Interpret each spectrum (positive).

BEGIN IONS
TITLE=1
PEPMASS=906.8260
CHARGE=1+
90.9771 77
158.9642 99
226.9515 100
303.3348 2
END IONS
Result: Likely salt cluster ion: C13H9O22F6Na12+. (p = 0.71). Retention time: 780 s.

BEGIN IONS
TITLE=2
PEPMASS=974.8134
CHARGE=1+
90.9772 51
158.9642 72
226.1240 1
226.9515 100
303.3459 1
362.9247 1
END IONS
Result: Likely salt cluster ion: C14H10O24F6Na13+. (p = 0.88). Retention time: 780 s.

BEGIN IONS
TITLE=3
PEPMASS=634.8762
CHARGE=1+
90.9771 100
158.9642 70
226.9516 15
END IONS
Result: Likely salt cluster ion: C9H9O18Na10+. (p = 0.89). Retention time: 781 s.

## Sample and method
Instrument: Q Exactive HF
Preparation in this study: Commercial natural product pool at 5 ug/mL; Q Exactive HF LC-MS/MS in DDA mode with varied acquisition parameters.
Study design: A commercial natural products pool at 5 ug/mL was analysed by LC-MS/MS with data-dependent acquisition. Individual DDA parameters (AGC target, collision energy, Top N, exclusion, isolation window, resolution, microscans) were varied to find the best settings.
Run details: material: commercial natural products pool; dose: 5 ug/mL; method: DDA, NCE 40
Project: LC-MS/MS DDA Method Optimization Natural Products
